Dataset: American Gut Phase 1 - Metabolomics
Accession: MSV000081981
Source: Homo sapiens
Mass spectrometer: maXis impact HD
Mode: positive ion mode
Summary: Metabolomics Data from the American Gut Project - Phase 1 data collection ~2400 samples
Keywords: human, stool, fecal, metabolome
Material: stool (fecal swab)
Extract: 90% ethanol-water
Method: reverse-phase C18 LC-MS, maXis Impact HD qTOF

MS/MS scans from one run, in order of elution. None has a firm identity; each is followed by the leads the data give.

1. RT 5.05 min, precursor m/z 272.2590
86.0610 7
88.0684 4
89.0768 3
100.0760 3
106.0849 4
111.1190 4
130.1100 4
137.0924 5
161.1102 6
224.2405 8
241.8135 6
254.1835 4
254.2474 100 C16H32NO+ loss of H2O
255.2112 4
255.2525 18
256.2621 8
257.1759 4
272.2584 76 C16H34NO2+ (precursor)
Composition C16H34NO2+; not identified further. This scan alone may not settle the call. Confidence 0.94.

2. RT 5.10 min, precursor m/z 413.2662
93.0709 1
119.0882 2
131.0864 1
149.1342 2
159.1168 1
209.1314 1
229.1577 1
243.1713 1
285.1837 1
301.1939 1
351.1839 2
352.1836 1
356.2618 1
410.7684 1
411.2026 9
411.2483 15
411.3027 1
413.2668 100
C24H38NaO4+; most likely C24H38O4 as [M+Na]+. No structure assigned.

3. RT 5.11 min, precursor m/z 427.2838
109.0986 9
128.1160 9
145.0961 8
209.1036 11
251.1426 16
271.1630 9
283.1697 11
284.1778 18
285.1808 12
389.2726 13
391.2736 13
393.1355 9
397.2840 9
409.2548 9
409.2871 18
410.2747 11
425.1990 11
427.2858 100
Best ion formula, uncertain: C27H39O4+.

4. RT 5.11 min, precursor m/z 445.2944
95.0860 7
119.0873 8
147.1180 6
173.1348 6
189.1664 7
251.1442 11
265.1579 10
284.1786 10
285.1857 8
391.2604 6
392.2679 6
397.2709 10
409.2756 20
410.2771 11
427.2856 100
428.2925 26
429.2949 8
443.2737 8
C27H41O5+; most likely C27H40O5 as [M+H]+. No structure assigned.

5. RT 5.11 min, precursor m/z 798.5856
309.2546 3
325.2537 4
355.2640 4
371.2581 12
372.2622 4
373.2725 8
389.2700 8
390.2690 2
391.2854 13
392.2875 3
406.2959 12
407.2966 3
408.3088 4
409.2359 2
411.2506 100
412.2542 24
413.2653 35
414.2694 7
Best ion formula, uncertain: C48H80NO8+. This ion alone may not settle the call.

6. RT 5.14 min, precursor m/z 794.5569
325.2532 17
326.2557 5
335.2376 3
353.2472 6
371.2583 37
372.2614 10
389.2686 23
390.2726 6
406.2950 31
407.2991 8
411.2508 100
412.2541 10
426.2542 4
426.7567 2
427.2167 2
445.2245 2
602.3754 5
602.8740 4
Best ion formula, uncertain: C48H76NO8+. This ion alone may not settle the call.

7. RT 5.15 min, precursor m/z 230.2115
85.1001 2
86.0652 1
86.0948 1
90.0566 1
163.9367 1
183.1127 1
184.2060 8 C12H26N+ loss of CH2O2
185.1348 1
202.2169 40 C12H28NO+ loss of CO
203.2203 3
204.2218 1
212.2004 13 C13H26NO+ loss of H2O
213.2027 2
214.2134 1
223.1107 1
225.0793 1
230.2116 100 C13H28NO2+ (precursor)
C13H28NO2+; most likely C13H27NO2 as [M+H]+. No structure assigned. This scan alone may not settle the call. Confidence 0.88.

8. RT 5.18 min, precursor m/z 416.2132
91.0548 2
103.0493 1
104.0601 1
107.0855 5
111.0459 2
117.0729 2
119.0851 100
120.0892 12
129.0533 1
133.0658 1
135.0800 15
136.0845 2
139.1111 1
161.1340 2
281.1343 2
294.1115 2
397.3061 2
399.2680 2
Small ions: 135.0800 C9H11O+, 119.0851 C9H11+.

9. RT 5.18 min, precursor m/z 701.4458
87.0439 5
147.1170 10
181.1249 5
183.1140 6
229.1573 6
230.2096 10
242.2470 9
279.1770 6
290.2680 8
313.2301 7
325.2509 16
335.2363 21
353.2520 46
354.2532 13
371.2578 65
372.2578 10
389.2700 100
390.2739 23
Small ions: 147.1170 C11H15+, 87.0439 C4H7O2+.

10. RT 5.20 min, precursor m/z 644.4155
91.0402 6
119.0854 100 C9H11+
120.0899 14
121.1015 6 C9H13+
134.9960 9
135.0812 26 C9H11O+
147.0718 11
202.2167 10 C12H28NO+
230.2132 16
230.2484 8 C14H32NO+
239.1906 6
277.1120 6
281.1383 34 C15H21O5+
335.1626 11
357.1448 24
415.2079 33
416.2257 13
642.3098 8
Best ion formula, uncertain: C37H58NO8+. Confidence 0.59.

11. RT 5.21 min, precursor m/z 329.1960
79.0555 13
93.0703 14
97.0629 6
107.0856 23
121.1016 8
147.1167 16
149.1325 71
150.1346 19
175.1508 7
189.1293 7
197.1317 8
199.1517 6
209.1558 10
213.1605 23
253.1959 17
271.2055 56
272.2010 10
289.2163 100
Composition C17H29O6+; not identified further. This scan alone may not settle the call. Much of the strong signal is not assigned to this ion.

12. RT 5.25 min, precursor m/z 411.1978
81.0690 3 C6H9+
93.0716 2
107.0856 8 C8H11+
121.1013 2 C9H13+
145.1053 1
147.1158 1 C11H15+
149.1331 16 C11H17+
173.1321 1 C13H17+
189.1621 2
210.1652 1
215.1579 1
231.1328 1
231.1710 2 C14H24NaO+ loss of C5H8O7
291.1567 7 C15H24NaO4+ loss of C4H8O4
351.1779 14 C17H28NaO6+ loss of C2H4O2
394.2921 2
409.2210 4
411.1980 100 C19H32NaO8+ (precursor)
Composition C19H32NaO8+; not identified further. This scan alone may not settle the call. Confidence 0.93.

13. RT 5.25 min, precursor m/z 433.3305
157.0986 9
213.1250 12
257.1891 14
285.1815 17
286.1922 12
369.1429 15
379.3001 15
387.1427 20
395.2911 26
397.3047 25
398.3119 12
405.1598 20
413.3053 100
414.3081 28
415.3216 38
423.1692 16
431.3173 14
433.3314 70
Best ion formula, uncertain: C27H45O4+.

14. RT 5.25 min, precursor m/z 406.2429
79.0536 14 C6H7+
107.0883 11
121.1030 17
149.1326 100 C11H17+
150.1392 13
161.1335 10
165.0838 6
249.1881 7
253.1924 7
259.2217 8
269.1790 10
278.0086 10
329.2014 31
330.2027 14
353.2584 11
365.0745 7
366.2303 7
386.1969 7
C19H36NO8+; most likely C19H32O8 as [M+NH4]+. No structure assigned. This scan alone may not settle the call. Confidence 0.75.

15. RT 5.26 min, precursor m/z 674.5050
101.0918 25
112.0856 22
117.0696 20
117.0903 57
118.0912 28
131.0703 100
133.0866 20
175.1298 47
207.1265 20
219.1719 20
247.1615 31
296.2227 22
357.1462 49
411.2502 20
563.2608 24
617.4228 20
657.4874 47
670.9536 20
Best ion formula, uncertain: C33H72NO12+. This scan alone may not settle the call.

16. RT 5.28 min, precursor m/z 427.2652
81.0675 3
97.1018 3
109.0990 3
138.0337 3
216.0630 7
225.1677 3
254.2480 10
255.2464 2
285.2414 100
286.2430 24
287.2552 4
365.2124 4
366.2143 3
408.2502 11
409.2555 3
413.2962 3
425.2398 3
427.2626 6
Formula candidates: C18H39N2O9+, score 0.19.

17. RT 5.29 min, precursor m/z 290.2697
85.0264 2
88.0762 1 C4H10NO+
95.0840 2
118.0840 2
119.0862 2 C9H11+ loss of C7H25NO3
123.1144 2
136.0746 2
209.1341 2
226.2129 9
228.2341 3
242.2471 26 C15H32NO+ loss of CH4O2
243.2534 6
264.9651 2
268.0766 2
272.2030 2
273.1890 5
275.1125 2
290.2678 100 C16H36NO3+ (precursor)
Composition C16H36NO3+; not identified further. This scan alone may not settle the call. Confidence 0.95.
Chance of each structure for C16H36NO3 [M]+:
- dodecyl-hydroxy-bis(2-hydroxyethyl)azanium, CCCCCCCCCCCC[N+](O)(CCO)CCO, p=0.30
- something else, p=0.70

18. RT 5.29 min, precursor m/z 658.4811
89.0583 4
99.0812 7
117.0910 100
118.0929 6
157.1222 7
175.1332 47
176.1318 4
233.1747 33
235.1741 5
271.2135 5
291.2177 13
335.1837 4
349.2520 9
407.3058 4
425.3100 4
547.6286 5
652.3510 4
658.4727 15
Small ions: 157.1222 C9H17O2+, 117.0910 C6H13O2+.

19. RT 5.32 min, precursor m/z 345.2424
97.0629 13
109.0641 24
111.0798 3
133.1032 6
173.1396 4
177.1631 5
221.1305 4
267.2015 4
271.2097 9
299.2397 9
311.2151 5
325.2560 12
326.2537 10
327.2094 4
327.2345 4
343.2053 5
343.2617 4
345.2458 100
Small ions: 173.1396 C7H17N4O+.

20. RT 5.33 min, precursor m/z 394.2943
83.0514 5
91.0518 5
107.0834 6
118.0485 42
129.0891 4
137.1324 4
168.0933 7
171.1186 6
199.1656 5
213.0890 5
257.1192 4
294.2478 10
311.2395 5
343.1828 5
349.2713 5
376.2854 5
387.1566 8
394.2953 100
Best ion formula, uncertain: C23H40NO4+. This scan alone may not settle the call.

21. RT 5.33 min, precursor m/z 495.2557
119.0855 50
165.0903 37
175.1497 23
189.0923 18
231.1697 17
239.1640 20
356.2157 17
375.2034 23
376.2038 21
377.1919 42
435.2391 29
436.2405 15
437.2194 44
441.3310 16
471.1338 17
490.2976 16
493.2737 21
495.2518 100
Small ions: 119.0855 C9H11+.

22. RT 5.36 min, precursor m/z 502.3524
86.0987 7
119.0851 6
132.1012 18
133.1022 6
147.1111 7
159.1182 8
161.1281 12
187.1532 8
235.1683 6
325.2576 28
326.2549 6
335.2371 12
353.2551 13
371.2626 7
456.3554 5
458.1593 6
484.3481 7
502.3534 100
C30H48NO5+; most likely C30H47NO5 as [M+H]+. No structure assigned.

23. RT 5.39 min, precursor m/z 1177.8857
195.1394 2
215.1775 2
261.1834 2
275.1979 2
321.2588 1
339.2670 7 C24H35O+
355.2682 2
357.2784 100 C24H37O2+
358.2817 27
359.2865 3
373.2739 2
375.2905 15
376.2941 4
783.5781 3
784.5842 2
785.5917 37
786.5971 18
787.6027 4
Best ion formula, uncertain: C71H122N2O9P+. This scan alone may not settle the call. Confidence 0.78.

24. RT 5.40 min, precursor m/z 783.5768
135.1171 3
195.1373 4
215.1789 5 C16H23+
221.1535 3
247.1700 5 C16H23O2+
321.2583 3
337.2524 10 C24H33O+
339.2670 6 C24H35O+
355.2639 26 C24H35O2+
356.2684 6
357.2787 100 C24H37O2+
358.2812 27
359.2845 3
373.2749 20
374.2780 8
375.2881 13 C24H39O3+
765.5659 3
783.5771 8 C48H79O8+ (precursor)
Tentatively CC(CCC(=O)O)C1CCC2C3C(O)CC4CC(OC(=O)CCC(C)C5CCC6C7C(O)CC8CC(O)CCC8(C)C7CC(O)C56C)CCC4(C)C3CCC12C or a related isomer (C48H78O8, [M+H]+). Confidence 0.52.
Chance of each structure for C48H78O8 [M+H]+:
- CC(CCC(=O)O)C1CCC2C3C(O)CC4CC(OC(=O)CCC(C)C5CCC6C7C(O)CC8CC(O)CCC8(C)C7CC(O)C56C)CCC4(C)C3CCC12C, p=0.38
- CC(CCC(=O)OC1CCC2(C)C(C1)CC(O)C1C2CC(O)C2(C)C(C(C)CCC(=O)O)CCC12)C1CCC2C3CCC4CC(O)CCC4(C)C3CC(O)C12C, p=0.10
- CC(CCC(=O)OC1CCC2(C)C(C1)CC(O)C1C2CC(O)C2(C)C(C(C)CCC(=O)O)CCC12)C1CCC2C3C(O)CC4CC(O)CCC4(C)C3CCC12C, p=0.07
- something else, p=0.45

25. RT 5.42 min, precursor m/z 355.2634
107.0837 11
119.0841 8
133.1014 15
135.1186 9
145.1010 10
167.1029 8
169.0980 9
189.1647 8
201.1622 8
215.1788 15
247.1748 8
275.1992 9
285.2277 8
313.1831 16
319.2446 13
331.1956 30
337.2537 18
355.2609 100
Best ion formula, uncertain: C24H35O2+. May be an in-source fragment.
